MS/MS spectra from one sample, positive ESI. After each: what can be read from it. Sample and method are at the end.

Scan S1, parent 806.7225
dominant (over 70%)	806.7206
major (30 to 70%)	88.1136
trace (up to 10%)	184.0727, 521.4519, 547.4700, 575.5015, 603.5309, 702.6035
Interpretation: Composition C50H96NO6+; not identified further. Retention 553 s.

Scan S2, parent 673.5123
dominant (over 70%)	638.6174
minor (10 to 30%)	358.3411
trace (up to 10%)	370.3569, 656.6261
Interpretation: Likely inorganic or metal-containing ion. Retention 554 s.

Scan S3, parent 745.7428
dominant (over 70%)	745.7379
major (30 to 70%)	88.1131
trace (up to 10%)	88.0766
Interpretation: Fragments with one fitting formula: 88.1131 C5H14N+, 88.0766 C4H10NO+. Retention 554 s.

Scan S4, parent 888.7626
dominant (over 70%)	871.7360 [C55H99O7+ (NH3 lost)]
major (30 to 70%)	577.5164 [C37H69O4+], 589.4821 [C37H65O5+], 615.4979 [C39H67O5+]
minor (10 to 30%)	543.4391 [C35H59O4+], 575.4998 [C37H67O4+], 591.4965 [C37H67O5+], 647.5012
trace (up to 10%)	277.2146 [C18H29O2+], 337.2733, 567.4401, 591.4390, 601.5165 [C39H69O4+], 603.5315, 783.7398, 787.6041, 853.7243
Interpretation: Ion formula probably C55H102NO7+. Retention 562 s.

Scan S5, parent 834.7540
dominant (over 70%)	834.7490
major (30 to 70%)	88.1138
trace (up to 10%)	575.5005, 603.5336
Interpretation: Ion formula probably C52H100NO6+. This scan alone may not settle the call. Retention 572 s.

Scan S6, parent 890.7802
dominant (over 70%)	591.4966 [C37H67O5+], 617.5125 [C39H69O5+], 873.7504 [C55H101O7+ (NH3 lost)]
major (30 to 70%)	545.4553 [C35H61O4+], 577.5175 [C37H69O4+]
minor (10 to 30%)	603.5316 [C39H71O4+], 647.5004
trace (up to 10%)	279.2316, 311.2356, 337.2737 [C21H37O3+], 569.4557, 575.5007 [C37H67O4+], 589.4809 [C37H65O5+], 593.4563, 593.5125 [C37H69O5+], 595.4696, 623.5041, 645.4868, 649.5184, 855.7358, 873.6837
Interpretation: Ion formula probably C55H104NO7+. Retention 574 s.

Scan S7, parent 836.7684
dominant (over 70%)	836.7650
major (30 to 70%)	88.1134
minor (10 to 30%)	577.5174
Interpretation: Ion formula probably C52H102NO6+. Retention 585 s.

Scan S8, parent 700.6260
dominant (over 70%)	683.5979 [C42H83O4S+ (NH3 lost)]
major (30 to 70%)	413.3084, 700.6251 [C42H86NO4S+ precursor]
minor (10 to 30%)	143.0160 [C6H7O2S+]
trace (up to 10%)	115.0215, 161.0264 [C6H9O3S+], 431.3178 [C24H47O4S+]
Interpretation: Tentatively octadecyl 3-(3-octadecoxy-3-oxopropyl)sulfanylpropanoate, CCCCCCCCCCCCCCCCCCOC(=O)CCSCCC(=O)OCCCCCCCCCCCCCCCCCC or a related isomer (C42H82O4S, [M+NH4]+). Retention 594 s.
Chance of each structure for C42H82O4S [M+NH4]+: octadecyl 3-(3-octadecoxy-3-oxopropyl)sulfanylpropanoate, CCCCCCCCCCCCCCCCCCOC(=O)CCSCCC(=O)OCCCCCCCCCCCCCCCCCC (0.52); CC(C)CCCCCCCCCCCCCCCOC(=O)CCSCCC(=O)OCCCCCCCCCCCCCCCC(C)C (0.11); other (0.37)

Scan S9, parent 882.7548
dominant (over 70%)	882.7433
minor (10 to 30%)	561.4854 [C36H65O4+], 865.7141
trace (up to 10%)	184.0731, 197.0807 [C10H13O4+], 198.0832, 236.2337, 269.2246 [C20H29+], 287.2364 [C20H31O+], 337.2739 [C21H37O3+], 549.4783, 575.5021 [C37H67O4+], 583.4715 [C38H63O4+], 584.5732, 585.4850 [C38H65O4+], 587.4984, 589.5190 [C38H69O4+], 597.4796, 599.5013 [C39H67O4+], 601.5167 [C39H69O4+], 609.4880 [C40H65O4+], 623.5020 [C41H67O4+], 625.5153 [C41H69O4+], 847.7001, 864.8088
Interpretation: Ion formula probably C56H100NO6+. Retention 598 s.

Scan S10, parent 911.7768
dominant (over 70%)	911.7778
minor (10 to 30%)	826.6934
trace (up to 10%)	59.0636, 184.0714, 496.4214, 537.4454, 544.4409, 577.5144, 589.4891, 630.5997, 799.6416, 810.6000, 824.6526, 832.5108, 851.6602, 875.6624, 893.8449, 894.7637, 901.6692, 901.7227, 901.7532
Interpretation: Ion formula probably C57H103N2O6+. Another ion of the same compound would help confirm this. Retention 603 s.

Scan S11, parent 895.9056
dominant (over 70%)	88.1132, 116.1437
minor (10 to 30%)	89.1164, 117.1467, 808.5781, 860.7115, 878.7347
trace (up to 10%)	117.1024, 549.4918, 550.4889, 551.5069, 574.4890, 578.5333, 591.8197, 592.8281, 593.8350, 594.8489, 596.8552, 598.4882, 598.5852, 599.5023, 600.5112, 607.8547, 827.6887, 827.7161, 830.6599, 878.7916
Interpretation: Fragments with one fitting formula: 116.1437 C7H18N+, 88.1132 C5H14N+. Retention 615 s.

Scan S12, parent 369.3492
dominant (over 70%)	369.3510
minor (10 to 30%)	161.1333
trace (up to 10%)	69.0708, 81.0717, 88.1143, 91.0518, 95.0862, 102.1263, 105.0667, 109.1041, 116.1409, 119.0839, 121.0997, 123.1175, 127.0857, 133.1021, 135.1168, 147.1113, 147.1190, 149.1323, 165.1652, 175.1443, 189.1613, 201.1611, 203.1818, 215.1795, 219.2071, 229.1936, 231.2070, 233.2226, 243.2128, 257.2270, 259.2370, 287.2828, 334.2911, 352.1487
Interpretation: Composition C27H45+; not identified further. Retention 619 s.

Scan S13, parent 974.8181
dominant (over 70%)	116.1444
major (30 to 70%)	974.8106 [C63H108NO6+ precursor]
minor (10 to 30%)	117.1478
trace (up to 10%)	74.0996, 88.1144, 629.5491 [C41H73O4+]
Interpretation: Ion formula probably C63H108NO6+. Retention 621 s.

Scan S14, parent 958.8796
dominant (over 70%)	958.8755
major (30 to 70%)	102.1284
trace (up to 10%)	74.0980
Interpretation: Ion formula probably C61H116NO6+. This scan alone may not settle the call. Retention 623 s.

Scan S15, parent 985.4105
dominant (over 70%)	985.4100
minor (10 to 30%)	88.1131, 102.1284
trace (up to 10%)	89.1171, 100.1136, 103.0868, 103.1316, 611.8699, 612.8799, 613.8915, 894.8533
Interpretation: Fragments with one fitting formula: 102.1284 C6H16N+, 88.1131 C5H14N+. Retention 626 s.

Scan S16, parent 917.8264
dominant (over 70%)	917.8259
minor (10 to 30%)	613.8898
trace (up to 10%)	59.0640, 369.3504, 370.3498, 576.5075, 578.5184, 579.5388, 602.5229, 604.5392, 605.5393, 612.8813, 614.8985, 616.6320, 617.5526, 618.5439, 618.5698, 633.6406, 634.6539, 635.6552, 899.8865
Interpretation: Ion formula probably C57H109N2O6+. Another ion of the same compound would help confirm this. Retention 636 s.

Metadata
Source: Homo sapiens
Study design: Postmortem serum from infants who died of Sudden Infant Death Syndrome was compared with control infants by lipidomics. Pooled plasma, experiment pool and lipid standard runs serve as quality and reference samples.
Run details: material: postmortem serum; clinical group: Sudden Infant Death Syndrome; method: positive mode
Data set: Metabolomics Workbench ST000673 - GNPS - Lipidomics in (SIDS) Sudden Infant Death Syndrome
